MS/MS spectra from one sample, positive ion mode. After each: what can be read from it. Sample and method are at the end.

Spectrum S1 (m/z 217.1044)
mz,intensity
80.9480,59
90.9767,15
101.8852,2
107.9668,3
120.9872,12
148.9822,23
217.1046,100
Likely inorganic or metal-containing ion. It comes off at 434 s.

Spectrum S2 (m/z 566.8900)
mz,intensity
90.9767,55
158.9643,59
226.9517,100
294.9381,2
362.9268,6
Likely inorganic or metal-containing ion. It comes off at 441 s.

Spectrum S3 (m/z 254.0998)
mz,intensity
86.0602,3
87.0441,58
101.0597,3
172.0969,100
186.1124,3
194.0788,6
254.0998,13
[M+Na]+ of C10H17NO5; best candidate, uncertain: 2-[acetyl(2-acetyloxyethyl)amino]ethyl acetate, CC(=O)OCCN(CCOC(C)=O)C(C)=O. Class: Carboxylic acids and derivatives. It comes off at 436 s.
Peaks: 87.0441: C4H7O2+ (loss of C6H10NNaO3); 172.0969: C8H14NO3+ (loss of C2H3NaO2); 194.0788: C8H13NNaO3+ (loss of C2H4O2); 254.0998: C10H17NNaO5+ (precursor)
Chance of each structure for C10H17NO5 [M+Na]+: 65% 2-[acetyl(2-acetyloxyethyl)amino]ethyl acetate, CC(=O)OCCN(CCOC(C)=O)C(C)=O; 35% not listed

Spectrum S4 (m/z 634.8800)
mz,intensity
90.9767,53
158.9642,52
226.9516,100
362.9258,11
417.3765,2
Likely inorganic or metal-containing ion. It comes off at 433 s.

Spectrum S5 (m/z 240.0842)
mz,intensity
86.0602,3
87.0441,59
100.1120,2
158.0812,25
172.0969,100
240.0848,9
Fragments with one fitting formula: 87.0441 C4H7O2+. Candidate ion formulas, none certain: C9H15NNaO5+, score 0.15. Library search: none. It comes off at 437 s.

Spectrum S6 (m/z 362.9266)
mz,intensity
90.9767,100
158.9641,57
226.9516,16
Likely salt cluster ion: C5H5O10Na6+. It comes off at 433 s.

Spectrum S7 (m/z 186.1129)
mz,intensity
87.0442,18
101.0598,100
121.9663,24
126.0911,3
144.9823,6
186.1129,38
Ion formula C9H16NO3+; adduct and structure open. This scan alone may not settle the call. It comes off at 438 s.
Peaks: 87.0442: C4H7O2+ (loss of C5H9NO); 101.0598: C5H9O2+ (loss of C4H7NO); 186.1129: C9H16NO3+ (precursor)

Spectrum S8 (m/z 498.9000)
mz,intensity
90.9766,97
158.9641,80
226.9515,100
Likely salt cluster ion: C7H3O10F6Na6+. It comes off at 436 s.

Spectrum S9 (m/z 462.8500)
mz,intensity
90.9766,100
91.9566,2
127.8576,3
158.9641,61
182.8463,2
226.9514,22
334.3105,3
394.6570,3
Likely salt cluster ion: C4H8O10Cl2Na6K+. It comes off at 441 s.

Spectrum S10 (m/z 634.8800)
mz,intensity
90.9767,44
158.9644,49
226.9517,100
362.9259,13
Likely inorganic or metal-containing ion. It comes off at 439 s.

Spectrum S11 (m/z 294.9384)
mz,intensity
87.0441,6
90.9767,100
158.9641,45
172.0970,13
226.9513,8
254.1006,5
Likely inorganic or metal-containing ion. It comes off at 440 s.

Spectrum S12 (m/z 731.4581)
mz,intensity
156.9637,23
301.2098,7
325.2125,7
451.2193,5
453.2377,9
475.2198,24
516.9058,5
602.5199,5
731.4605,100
Ion formula probably C40H69NaO8P+. This scan alone may not settle the call. It comes off at 440 s.

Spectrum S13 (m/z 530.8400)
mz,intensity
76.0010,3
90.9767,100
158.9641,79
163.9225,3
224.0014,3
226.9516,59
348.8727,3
Likely salt cluster ion: C5H9O12Cl2Na7K+. It comes off at 438 s.

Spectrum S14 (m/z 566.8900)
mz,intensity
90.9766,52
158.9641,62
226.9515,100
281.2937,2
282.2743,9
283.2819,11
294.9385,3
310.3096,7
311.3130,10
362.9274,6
Likely salt cluster ion: C8O8F12Na5+. It comes off at 432 s.

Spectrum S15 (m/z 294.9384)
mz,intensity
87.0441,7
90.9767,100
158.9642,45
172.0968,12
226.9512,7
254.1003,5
Likely inorganic or metal-containing ion. It comes off at 434 s.

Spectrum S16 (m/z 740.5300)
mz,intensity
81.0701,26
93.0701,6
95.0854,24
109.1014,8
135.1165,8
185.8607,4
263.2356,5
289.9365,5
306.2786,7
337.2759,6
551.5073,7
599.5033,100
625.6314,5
Candidate ion formulas, none certain: C41H74NO10+, score 0.62. If right, neutral C41H73NO10, [M+H]+. If C41H74NO10+: assigned ions: 599.5033 C39H67O4+, 306.2786 C20H36NO+, 263.2356 C18H31O+, 135.1165 C10H15+, 109.1014 C8H13+, 95.0854 C7H11+, 93.0701 C7H9+, 81.0701 C6H9+. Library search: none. It comes off at 440 s.

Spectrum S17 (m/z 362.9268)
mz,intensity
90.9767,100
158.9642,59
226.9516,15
Likely salt cluster ion: C5H5O10Na6+. It comes off at 442 s.

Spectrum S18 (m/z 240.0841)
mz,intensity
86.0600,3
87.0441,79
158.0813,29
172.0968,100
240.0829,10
Fragments with one fitting formula: 158.0813 C7H12NO3+, 87.0441 C4H7O2+. Candidate ion formulas, none certain: C9H15NNaO5+, score 0.11. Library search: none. It comes off at 431 s.

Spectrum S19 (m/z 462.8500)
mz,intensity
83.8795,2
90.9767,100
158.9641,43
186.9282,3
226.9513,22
Likely salt cluster ion: C4H8O10Cl2Na6K+. It comes off at 435 s.

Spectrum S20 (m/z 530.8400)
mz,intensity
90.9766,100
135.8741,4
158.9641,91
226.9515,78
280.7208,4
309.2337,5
Likely salt cluster ion: C5H9O12Cl2Na7K+. It comes off at 432 s.

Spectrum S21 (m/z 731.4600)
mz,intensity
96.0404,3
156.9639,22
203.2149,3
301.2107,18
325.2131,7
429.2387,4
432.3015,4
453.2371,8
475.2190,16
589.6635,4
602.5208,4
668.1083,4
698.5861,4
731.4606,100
Ion formula probably C40H69NaO8P+. This scan alone may not settle the call. It comes off at 434 s.

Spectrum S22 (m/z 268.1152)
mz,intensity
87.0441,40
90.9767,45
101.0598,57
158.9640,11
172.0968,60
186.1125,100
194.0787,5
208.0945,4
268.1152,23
C11H19NNaO5+; most likely C11H19NO5 as [M+Na]+. No structure assigned. Class: Carboxylic acids and derivatives. Another ion of the same compound would help confirm this. It comes off at 431 s.
Peaks: 87.0441: C4H7O2+ (loss of C7H12NNaO3); 101.0598: C5H9O2+ (loss of C6H10NNaO3); 172.0968: C8H14NO3+ (loss of C3H5NaO2); 186.1125: C9H16NO3+ (loss of C2H3NaO2); 194.0787: C8H13NNaO3+ (loss of C3H6O2); 208.0945: C9H15NNaO3+ (loss of C2H4O2); 268.1152: C11H19NNaO5+ (precursor)

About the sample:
Species: Zea mays
MS platform: Q-Exactive
Preparation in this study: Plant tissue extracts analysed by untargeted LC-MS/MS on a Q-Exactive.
Time: time point T4
Treatment: uninoculated control
Material: root
Dataset: Corn Time Laps II
